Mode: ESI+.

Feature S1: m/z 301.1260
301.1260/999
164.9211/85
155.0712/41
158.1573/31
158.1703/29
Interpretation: Ion formula probably C12H22NaO7+. This scan alone may not settle the call. RT 0.4 min.

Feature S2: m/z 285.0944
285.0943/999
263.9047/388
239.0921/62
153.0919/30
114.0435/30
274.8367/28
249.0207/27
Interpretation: Ion formula probably C11H18NaO7+. This ion alone may not settle the call. RT 0.4 min.

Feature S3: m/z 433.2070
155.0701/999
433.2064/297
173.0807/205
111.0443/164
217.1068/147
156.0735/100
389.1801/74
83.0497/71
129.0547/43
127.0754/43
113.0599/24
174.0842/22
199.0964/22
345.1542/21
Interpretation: [M+H]+ of C20H32O10; best candidate, uncertain: 1,4,7,14,17,20-hexaoxacyclohexacosane-8,13,21,26-tetrone, O=C1CCCCC(=O)OCCOCCOC(=O)CCCCC(=O)OCCOCCO1. Class: Carboxylic acids and derivatives. RT 0.4 min.
Peak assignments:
  m/z 83.0497 C5H7O+
  m/z 111.0443 C6H7O2+
  m/z 127.0754 C7H11O2+
  m/z 129.0547 C6H9O3+
  m/z 155.0701 C8H11O3+
  m/z 173.0807 C8H13O4+
  m/z 217.1068 C10H17O5+
  m/z 389.1801 C18H29O9+ loss of C2H4O
  m/z 433.2064 C20H33O10+ (precursor)
Chance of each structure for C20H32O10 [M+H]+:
  1,4,7,14,17,20-hexaoxacyclohexacosane-8,13,21,26-tetrone, O=C1CCCCC(=O)OCCOCCOC(=O)CCCCC(=O)OCCOCCO1 0.67
  none of these 0.33

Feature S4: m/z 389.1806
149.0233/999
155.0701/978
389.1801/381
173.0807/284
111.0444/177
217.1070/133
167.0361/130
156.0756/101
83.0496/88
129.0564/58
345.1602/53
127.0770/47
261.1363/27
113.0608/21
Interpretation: [M+H]+ of C18H28O9; best candidate, uncertain: 1,4,7,14,17-pentaoxacyclotricosane-8,13,18,23-tetrone, O=C1CCCCC(=O)OCCOC(=O)CCCCC(=O)OCCOCCO1. RT 0.4 min.
Peak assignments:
  m/z 83.0496 C5H7O+
  m/z 111.0444 C6H7O2+
  m/z 127.0770 C7H11O2+
  m/z 129.0564 C6H9O3+
  m/z 149.0233 C8H5O3+
  m/z 155.0701 C8H11O3+
  m/z 167.0361 C8H7O4+
  m/z 173.0807 C8H13O4+
  m/z 217.1070 C10H17O5+
  m/z 389.1801 C18H29O9+ (precursor)
Chance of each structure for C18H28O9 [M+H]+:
  1,4,7,14,17-pentaoxacyclotricosane-8,13,18,23-tetrone, O=C1CCCCC(=O)OCCOC(=O)CCCCC(=O)OCCOCCO1 0.65
  none of these 0.35

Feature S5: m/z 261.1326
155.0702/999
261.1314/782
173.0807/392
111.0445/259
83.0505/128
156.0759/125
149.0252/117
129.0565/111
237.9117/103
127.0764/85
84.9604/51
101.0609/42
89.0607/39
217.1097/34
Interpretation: Probably not a sample metabolite as such: magnesium adduct ion, MgC12H19N3O2+. RT 0.4 min.

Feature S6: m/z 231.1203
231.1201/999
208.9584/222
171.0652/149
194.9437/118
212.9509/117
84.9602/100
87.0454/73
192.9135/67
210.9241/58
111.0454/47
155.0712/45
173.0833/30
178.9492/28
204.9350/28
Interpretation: Ion formula probably C9H20NaO5+. This scan alone may not settle the call. RT 0.4 min.

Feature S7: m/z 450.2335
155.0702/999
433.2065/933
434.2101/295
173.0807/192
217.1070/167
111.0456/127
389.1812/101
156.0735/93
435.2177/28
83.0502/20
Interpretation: Likely 1,4,7,14,17,20-hexaoxacyclohexacosane-8,13,21,26-tetrone, O=C1CCCCC(=O)OCCOCCOC(=O)CCCCC(=O)OCCOCCO1 (C20H32O10, [M+NH4]+). Class: Carboxylic acids and derivatives. RT 0.5 min.
Peak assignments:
  m/z 111.0456 C6H7O2+
  m/z 155.0702 C8H11O3+
  m/z 173.0807 C8H13O4+
  m/z 217.1070 C10H17O5+
  m/z 389.1812 C18H29O9+ loss of C2H7NO
  m/z 433.2065 C20H33O10+ loss of NH3
Chance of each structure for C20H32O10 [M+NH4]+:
  1,4,7,14,17,20-hexaoxacyclohexacosane-8,13,21,26-tetrone, O=C1CCCCC(=O)OCCOCCOC(=O)CCCCC(=O)OCCOCCO1 0.74
  none of these 0.26

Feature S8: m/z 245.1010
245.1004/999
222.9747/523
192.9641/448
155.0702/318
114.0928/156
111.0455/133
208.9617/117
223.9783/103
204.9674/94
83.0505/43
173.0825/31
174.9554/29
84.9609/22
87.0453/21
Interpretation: Ion formula probably C10H14N4NaO2+. This scan alone may not settle the call. RT 0.5 min.

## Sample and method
Instrument: Q Exactive
Preparation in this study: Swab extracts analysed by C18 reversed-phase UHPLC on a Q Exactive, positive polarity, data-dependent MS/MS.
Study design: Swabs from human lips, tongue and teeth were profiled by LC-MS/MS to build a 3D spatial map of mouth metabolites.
Run type: standard
Method: C18 RP-UHPLC, Q Exactive, positive mode
Project: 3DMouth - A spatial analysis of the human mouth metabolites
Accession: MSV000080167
